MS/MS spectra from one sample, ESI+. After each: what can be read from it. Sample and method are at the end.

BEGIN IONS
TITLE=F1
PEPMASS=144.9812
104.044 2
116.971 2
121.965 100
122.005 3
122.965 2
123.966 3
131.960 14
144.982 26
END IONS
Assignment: Reads as inorganic or metal-containing ion. Eluted at 535 s.

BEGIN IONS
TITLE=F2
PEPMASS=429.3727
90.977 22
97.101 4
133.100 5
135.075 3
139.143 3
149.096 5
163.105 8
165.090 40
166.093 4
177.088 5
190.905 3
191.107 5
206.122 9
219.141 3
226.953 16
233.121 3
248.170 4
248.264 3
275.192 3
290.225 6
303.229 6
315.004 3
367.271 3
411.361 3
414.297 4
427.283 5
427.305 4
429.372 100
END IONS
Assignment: Ion formula probably C29H49O2+. Eluted at 538 s.

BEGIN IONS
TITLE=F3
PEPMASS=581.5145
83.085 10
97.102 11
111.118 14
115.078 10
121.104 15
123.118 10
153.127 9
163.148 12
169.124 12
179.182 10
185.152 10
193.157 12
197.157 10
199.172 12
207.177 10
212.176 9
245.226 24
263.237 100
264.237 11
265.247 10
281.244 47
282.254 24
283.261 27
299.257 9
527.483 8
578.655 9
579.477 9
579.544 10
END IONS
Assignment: The ion is C36H69O5+. This scan alone may not settle the call. Eluted at 543 s.

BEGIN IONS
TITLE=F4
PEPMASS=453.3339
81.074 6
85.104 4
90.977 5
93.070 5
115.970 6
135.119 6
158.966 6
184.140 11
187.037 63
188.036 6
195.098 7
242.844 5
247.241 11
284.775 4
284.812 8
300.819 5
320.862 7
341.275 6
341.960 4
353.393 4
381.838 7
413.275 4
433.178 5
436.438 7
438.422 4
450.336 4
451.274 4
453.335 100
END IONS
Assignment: Ion formula probably C30H45O3+. This scan alone may not settle the call. Eluted at 543 s.

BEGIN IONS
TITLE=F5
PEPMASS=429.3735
85.102 3 C6H13+
90.977 6
109.104 3
121.113 3
123.117 4 C9H15+
163.111 15
165.054 4
165.092 47 C10H13O2+
166.095 6
177.092 9 C11H13O2+
189.127 5 C13H17O+
190.903 6
191.107 17 C12H15O2+
201.130 5
203.154 4
205.122 9 C13H17O2+
206.127 3
226.951 3
229.150 4
233.156 4
259.886 3
303.238 3
317.248 3 C21H33O2+
331.265 3
373.311 3 C25H41O2+
411.369 4
427.300 7
429.372 100 C29H49O2+ (precursor)
END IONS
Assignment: Ion formula probably C29H49O2+. Eluted at 544 s.

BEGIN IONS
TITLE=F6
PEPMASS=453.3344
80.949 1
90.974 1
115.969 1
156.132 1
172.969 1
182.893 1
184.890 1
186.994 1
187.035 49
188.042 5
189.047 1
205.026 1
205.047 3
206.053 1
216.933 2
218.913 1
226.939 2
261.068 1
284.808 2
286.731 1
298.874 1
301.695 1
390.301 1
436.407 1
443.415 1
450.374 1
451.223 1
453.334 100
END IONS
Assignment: Ion formula probably C30H45O3+. This scan alone may not settle the call. Eluted at 545 s.

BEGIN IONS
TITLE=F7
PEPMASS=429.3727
81.072 2
85.101 3 C6H13+
90.976 2
121.100 2
137.095 3 C9H13O+
149.096 6 C10H13O+
159.115 2
161.096 3 C11H13O+
163.112 12 C11H15O+
164.117 2
165.091 58 C10H13O2+
166.095 2
167.076 2
177.089 5
190.098 2
191.108 8 C12H15O2+
192.113 2
205.119 11
206.127 3
219.139 7 C14H19O2+
226.948 3
233.157 5
303.236 2
411.366 4
414.300 2
427.253 2
427.322 3
429.372 100 C29H49O2+ (precursor)
END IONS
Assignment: The ion is C29H49O2+. This scan alone may not settle the call. Eluted at 545 s.

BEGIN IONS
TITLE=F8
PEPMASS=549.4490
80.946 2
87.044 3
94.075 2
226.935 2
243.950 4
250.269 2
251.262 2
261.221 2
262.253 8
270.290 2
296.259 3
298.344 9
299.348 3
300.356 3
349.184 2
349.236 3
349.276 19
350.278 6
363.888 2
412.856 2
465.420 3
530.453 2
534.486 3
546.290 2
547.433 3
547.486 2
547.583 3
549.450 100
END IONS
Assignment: Ion formula probably C32H62NaO5+. This ion alone may not settle the call. Eluted at 545 s.

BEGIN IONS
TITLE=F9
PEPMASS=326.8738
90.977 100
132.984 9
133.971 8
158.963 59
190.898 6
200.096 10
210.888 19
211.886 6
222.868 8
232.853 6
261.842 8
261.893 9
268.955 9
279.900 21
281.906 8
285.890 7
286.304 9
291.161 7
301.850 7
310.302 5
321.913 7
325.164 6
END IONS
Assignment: Reads as inorganic or metal-containing ion. Eluted at 548 s.

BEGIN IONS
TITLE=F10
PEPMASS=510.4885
90.976 11
96.082 6
190.897 6
203.049 5
224.215 5
236.238 100 C16H30N+
237.242 6
252.269 16 C17H34N+
264.270 96 C18H34N+
265.275 12
282.276 22
338.911 5
340.965 6
345.229 6
376.838 5
395.198 6
401.200 6
445.006 6
462.877 7
463.476 6
474.466 18 C32H60NO+
492.434 8
492.481 62
493.483 43
494.478 7
507.329 5
508.271 6
508.524 6
END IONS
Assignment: Likely the lipid Cer 32:1;O2 (C32H63NO3, [M+H]+). This scan alone may not settle the call. Eluted at 551 s.

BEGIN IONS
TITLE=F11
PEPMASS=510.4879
208.208 3
216.923 5
218.919 4
226.951 3
228.221 2
236.235 35
237.238 7
252.269 17 C17H34N+
254.253 7
255.243 3
264.268 91 C18H34N+
265.242 6
265.272 14
282.219 2
282.283 7
283.236 4
342.774 3
367.185 3
462.468 3
463.476 3
474.469 12 C32H60NO+
475.471 10
492.401 3
492.478 100 C32H62NO2+
493.282 3
493.479 37
493.695 3
494.485 9
END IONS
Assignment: C32H64NO3+; most likely C32H63NO3 as [M+H]+. No structure assigned. This scan alone may not settle the call. Eluted at 551 s.

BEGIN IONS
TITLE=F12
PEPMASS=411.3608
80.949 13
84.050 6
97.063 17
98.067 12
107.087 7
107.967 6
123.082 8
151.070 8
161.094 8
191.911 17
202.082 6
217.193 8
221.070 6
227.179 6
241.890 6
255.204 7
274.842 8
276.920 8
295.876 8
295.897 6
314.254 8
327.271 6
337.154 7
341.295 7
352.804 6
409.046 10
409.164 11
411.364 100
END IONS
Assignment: Ion formula probably C29H47O+. This scan alone may not settle the call. Eluted at 557 s.

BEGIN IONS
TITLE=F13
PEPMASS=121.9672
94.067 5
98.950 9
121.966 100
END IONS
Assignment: Reads as inorganic or metal-containing ion. This scan alone may not settle the call. Eluted at 558 s.

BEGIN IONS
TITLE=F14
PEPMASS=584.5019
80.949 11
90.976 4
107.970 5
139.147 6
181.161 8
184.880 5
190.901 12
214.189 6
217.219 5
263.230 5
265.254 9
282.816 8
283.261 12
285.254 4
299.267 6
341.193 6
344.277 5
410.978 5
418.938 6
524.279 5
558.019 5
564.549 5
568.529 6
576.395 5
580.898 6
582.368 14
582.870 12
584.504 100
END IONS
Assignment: Ion formula probably C36H67NNaO3+. This ion alone may not settle the call. Eluted at 561 s.

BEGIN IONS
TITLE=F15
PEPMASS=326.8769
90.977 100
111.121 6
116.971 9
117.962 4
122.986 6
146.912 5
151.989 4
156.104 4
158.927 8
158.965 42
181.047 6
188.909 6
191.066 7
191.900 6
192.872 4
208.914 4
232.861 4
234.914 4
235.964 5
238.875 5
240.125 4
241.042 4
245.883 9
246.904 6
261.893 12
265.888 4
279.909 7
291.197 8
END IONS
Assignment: Reads as inorganic or metal-containing ion. Eluted at 562 s.

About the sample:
Organism: Homo sapiens
MS platform: impact
Material: feces
Extract: ethanol-water (9:1)
Clinical group: healthy
Time: day 0
Method: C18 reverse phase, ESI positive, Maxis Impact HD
Dataset: Malawi Legume Study
